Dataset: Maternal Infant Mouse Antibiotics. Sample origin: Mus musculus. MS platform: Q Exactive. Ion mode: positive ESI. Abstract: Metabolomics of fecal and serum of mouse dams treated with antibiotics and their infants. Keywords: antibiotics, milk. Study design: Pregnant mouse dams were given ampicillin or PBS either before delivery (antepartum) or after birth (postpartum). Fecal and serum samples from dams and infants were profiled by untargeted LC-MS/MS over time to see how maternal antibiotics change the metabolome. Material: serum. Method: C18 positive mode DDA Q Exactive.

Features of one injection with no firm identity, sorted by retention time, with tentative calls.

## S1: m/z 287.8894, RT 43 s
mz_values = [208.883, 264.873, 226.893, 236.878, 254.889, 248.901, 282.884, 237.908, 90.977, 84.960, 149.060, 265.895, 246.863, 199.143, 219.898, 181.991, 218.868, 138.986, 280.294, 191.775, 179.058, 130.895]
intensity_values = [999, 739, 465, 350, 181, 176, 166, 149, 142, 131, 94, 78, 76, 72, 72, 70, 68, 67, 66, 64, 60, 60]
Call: Reads as inorganic or metal-containing ion.

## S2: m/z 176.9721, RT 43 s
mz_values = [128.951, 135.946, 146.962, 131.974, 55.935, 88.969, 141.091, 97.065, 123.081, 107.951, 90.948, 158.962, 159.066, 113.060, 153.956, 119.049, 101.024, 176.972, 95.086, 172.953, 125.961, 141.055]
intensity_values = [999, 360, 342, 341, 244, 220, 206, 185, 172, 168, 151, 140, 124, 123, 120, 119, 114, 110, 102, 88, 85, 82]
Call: Reads as inorganic or metal-containing ion.

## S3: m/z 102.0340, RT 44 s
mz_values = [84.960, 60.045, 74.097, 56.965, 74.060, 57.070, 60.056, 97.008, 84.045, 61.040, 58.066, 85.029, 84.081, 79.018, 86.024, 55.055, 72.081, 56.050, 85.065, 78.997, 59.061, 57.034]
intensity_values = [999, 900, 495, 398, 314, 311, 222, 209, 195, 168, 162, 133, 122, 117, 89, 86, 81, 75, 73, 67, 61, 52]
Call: Formula: undetermined. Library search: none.

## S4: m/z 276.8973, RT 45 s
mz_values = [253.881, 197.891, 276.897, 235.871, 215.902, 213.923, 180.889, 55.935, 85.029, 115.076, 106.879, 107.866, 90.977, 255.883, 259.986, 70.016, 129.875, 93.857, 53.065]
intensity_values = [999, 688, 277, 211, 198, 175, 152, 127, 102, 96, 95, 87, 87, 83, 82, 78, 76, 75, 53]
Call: Reads as inorganic or metal-containing ion.

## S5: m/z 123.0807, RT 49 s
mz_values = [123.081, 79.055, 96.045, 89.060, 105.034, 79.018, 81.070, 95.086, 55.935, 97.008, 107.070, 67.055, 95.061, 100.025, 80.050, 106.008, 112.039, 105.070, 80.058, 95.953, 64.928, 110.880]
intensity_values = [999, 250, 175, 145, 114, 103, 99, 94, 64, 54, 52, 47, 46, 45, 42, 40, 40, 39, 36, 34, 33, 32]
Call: Likely formula C8H10O ([M+H]+, ion C8H11O+).

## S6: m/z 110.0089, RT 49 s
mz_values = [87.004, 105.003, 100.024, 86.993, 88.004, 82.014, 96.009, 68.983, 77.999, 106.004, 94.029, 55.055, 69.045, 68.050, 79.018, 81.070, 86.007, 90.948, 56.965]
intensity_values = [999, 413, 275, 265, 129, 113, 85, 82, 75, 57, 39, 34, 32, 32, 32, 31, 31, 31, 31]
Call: Likely magnesium adduct ion: MgC3H4NO2+.

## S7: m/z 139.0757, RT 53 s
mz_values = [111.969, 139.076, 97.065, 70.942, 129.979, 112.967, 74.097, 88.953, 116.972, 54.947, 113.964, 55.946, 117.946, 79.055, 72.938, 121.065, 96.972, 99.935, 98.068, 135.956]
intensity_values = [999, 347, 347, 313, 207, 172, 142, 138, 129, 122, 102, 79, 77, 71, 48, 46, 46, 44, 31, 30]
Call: Ion formula probably C8H11O2+. Much of the strong signal is not assigned to this ion.

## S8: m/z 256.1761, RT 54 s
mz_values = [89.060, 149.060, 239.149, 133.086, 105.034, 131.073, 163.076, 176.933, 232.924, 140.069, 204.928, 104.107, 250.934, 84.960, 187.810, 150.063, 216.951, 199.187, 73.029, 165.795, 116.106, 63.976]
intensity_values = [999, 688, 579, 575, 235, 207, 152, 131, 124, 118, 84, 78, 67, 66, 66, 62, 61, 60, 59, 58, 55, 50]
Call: [M+NH4]+ of C10H22O6; best candidate, uncertain: pentaethylene glycol, OCCOCCOCCOCCOCCO.
Structure candidates for C10H22O6 [M+NH4]+, most likely first: pentaethylene glycol, OCCOCCOCCOCCOCCO, p=64% | none of these, p=36%
Annotated peaks: 239.149 C10H23O6+ loss of NH3 | 133.086 C6H13O3+ | 105.034 C7H5O+ | 89.060 C4H9O2+ | 73.029 C3H5O2+
